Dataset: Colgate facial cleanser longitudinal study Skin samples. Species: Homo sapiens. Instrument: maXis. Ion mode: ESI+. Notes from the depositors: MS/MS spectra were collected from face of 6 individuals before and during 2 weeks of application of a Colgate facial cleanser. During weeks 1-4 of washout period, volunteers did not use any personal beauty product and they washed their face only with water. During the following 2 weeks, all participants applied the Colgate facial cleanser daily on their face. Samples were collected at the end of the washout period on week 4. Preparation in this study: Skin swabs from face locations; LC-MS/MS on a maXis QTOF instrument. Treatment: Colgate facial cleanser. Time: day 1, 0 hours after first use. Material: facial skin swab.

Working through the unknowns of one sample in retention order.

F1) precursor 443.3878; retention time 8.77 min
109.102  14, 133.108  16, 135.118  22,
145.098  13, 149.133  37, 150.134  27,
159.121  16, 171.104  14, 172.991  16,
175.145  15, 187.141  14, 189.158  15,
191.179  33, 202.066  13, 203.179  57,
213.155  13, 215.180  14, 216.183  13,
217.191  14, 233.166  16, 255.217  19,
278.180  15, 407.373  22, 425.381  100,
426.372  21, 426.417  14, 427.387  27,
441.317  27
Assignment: Low-mass fragments fit 149.133 C11H17+, 109.102 C8H13+. No formula scored well. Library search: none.

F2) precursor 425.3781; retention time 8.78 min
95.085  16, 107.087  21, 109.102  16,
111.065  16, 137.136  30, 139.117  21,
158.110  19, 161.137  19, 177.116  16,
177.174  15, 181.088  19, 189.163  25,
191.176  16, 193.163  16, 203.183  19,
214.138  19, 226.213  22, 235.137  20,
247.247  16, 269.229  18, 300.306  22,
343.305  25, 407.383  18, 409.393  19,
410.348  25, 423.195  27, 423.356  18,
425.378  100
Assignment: Best ion formula, uncertain: C30H49O+. Much of the strong signal is not assigned to this ion.

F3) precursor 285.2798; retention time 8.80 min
85.028  9, 89.060  10, 97.059  7,
103.076  8 C5H11O2+, 111.078  8, 115.078  8,
135.115  9, 157.084  7, 167.146  6,
173.148  8, 182.089  8, 189.120  7,
203.141  9, 209.184  8, 219.195  5,
223.131  9, 237.218  9, 255.216  9,
257.249  100 C16H33O2+ loss of C2H4, 258.205  6, 258.252  9,
259.261  7 C16H35O2+ loss of C2H2, 260.275  7, 268.197  6,
275.240  9, 275.259  14, 276.258  11,
285.278  65 C18H37O2+ (precursor)
Assignment: Tentatively ethyl hexadecanoate, CCCCCCCCCCCCCCCC(=O)OCC or a related isomer (C18H36O2, [M+H]+). Likely class: Fatty Acyls. Estimated probability 0.57.
Possible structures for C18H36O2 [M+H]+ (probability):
  ethyl hexadecanoate, CCCCCCCCCCCCCCCC(=O)OCC, p=0.57
  none of these, p=0.43

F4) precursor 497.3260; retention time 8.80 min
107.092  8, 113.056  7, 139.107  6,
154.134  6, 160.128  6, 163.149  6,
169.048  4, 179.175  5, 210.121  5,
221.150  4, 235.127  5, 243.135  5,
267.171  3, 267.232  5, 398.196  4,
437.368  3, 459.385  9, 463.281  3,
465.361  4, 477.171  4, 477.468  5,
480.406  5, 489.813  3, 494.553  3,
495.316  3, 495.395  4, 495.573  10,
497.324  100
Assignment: Best ion formula, uncertain: C31H45O5+. A better scan would help confirm this.

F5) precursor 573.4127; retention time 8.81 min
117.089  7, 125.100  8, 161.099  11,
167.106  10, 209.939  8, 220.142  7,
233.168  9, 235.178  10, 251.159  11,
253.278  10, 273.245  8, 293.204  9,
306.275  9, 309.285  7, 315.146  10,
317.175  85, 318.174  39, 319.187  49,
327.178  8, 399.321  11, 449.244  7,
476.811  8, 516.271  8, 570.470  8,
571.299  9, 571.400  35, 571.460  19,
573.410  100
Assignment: Best ion formula, uncertain: C33H58NaO6+. A better scan would help confirm this.

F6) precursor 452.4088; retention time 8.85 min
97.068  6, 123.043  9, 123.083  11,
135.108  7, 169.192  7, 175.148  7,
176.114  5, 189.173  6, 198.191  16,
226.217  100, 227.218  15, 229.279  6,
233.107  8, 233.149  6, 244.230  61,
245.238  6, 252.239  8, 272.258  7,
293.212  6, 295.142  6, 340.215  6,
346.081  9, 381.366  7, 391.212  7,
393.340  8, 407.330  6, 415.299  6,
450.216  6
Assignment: Tentatively the lipid Cer 28:1;O3 (C28H55NO4, [M+H-H2O]+).

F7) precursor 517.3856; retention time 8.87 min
111.045  9 C6H7O2+, 135.115  11, 185.132  7 C14H17+,
195.145  20, 233.114  87 C12H18NaO3+, 235.133  46 C14H19O3+,
235.182  7, 235.256  4, 236.124  10,
257.124  4, 261.144  27 C14H22NaO3+, 275.034  8,
283.150  7 C13H24NaO5+, 359.190  5, 369.172  6,
417.233  6, 427.273  10, 447.168  4,
475.301  5, 475.411  7, 515.312  5,
515.350  8, 515.383  18, 515.436  4,
515.467  4, 517.384  100 C30H54NaO5+ (precursor)
Assignment: Likely formula C30H54O5 ([M+Na]+, ion C30H54NaO5+). A better scan would help confirm this. Estimated probability 0.82.

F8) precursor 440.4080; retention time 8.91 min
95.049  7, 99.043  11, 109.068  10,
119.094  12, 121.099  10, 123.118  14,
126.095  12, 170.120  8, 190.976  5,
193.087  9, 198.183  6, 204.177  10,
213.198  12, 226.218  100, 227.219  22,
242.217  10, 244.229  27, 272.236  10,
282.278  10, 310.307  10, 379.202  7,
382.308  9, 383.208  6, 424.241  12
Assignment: Best ion formula, uncertain: C27H54NO3+.

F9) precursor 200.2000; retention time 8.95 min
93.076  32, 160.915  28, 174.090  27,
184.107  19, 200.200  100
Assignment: Best ion formula, uncertain: C12H26NO+.

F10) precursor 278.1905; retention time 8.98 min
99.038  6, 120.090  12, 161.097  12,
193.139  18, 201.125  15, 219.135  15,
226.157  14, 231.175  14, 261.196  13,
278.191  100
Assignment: Best ion formula, uncertain: C20H24N+. A better scan would help confirm this.

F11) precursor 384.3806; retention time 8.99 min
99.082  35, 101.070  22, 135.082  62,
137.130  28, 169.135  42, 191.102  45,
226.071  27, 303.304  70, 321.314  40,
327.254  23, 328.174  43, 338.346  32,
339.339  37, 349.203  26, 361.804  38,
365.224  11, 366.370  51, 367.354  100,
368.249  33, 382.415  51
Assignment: Mass differences fit NH3 to 367.354, H2O to 366.370. Low-mass fragments fit 101.070 C4H9N2O+. No formula scored well. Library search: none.

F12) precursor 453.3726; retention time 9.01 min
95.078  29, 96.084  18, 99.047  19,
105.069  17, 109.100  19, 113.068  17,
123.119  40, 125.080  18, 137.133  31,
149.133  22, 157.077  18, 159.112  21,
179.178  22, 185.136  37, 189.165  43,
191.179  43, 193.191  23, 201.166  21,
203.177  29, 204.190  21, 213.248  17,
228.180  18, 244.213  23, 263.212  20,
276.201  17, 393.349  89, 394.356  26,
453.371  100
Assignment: The ion is C31H49O2+. Much of the strong signal is not assigned to this ion.

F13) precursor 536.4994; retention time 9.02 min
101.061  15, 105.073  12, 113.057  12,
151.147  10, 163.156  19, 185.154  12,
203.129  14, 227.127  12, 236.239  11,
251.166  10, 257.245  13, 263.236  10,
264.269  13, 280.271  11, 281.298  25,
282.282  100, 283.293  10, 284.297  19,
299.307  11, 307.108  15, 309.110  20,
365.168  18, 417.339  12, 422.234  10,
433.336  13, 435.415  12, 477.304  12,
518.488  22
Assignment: The ion is C34H66NO3+. A better scan would help confirm this. Much of the strong signal is not assigned to this ion.

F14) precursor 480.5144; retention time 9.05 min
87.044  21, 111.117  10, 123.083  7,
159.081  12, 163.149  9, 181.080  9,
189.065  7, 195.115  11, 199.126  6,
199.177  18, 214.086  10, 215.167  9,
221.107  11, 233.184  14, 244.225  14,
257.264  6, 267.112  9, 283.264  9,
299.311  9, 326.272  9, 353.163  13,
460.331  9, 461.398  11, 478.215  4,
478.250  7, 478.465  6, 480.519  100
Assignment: Low-mass fragments fit 163.149 C12H19+, 111.117 C8H15+, 87.044 C4H7O2+. No formula scored well. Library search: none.

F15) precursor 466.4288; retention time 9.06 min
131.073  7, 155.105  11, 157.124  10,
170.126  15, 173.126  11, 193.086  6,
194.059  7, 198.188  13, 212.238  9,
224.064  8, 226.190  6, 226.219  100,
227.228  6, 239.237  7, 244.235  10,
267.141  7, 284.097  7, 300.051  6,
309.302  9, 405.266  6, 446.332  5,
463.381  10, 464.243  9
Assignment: Best ion formula, uncertain: C29H56NO3+. A better scan would help confirm this. Much of the strong signal is not assigned to this ion.

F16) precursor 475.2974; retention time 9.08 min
169.088  4, 251.050  65, 252.050  12,
307.109  58 C16H20O4P+, 308.119  12, 347.078  5,
363.169  70 C20H28O4P+, 364.173  8, 365.197  5,
419.233  100 C24H36O4P+ loss of C4H8, 420.237  22, 473.299  6,
473.334  6, 475.298  71 C28H44O4P+ (precursor)
Assignment: [M+H]+ of C28H43O4P; best candidate, uncertain: bis(2,4-ditert-butylphenyl) hydrogen phosphate, CC(C)(C)c1ccc(OP(=O)(O)Oc2ccc(C(C)(C)C)cc2C(C)(C)C)c(C(C)(C)C)c1. Likely class: Organic phosphoric acids and derivatives. Estimated probability 0.55.
Possible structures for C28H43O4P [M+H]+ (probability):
  bis(2,4-ditert-butylphenyl) hydrogen phosphate, CC(C)(C)c1ccc(OP(=O)(O)Oc2ccc(C(C)(C)C)cc2C(C)(C)C)c(C(C)(C)C)c1, p=0.55
  none of these, p=0.45

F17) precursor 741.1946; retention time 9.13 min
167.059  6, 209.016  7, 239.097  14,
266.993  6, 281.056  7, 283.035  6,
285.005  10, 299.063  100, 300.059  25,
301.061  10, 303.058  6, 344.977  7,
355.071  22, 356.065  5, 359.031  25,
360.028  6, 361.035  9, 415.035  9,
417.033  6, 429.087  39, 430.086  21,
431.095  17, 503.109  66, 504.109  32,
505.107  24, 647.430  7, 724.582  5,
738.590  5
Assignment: Likely siloxane background ion. Estimated probability 0.95.

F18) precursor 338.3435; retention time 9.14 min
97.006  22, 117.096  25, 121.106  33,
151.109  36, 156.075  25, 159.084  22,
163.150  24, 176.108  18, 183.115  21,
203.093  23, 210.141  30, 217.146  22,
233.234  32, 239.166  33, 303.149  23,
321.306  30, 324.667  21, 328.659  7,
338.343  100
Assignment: Best ion formula, uncertain: C22H44NO+. A better scan would help confirm this.

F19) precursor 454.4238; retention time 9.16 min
226.217  100 C14H28NO+, 227.221  8, 244.229  62,
254.250  12 C16H32NO+, 272.257  10 C16H34NO2+, 452.487  11,
454.419  22
Assignment: Best ion formula, uncertain: C28H56NO3+. A better scan would help confirm this. Estimated probability 0.81.
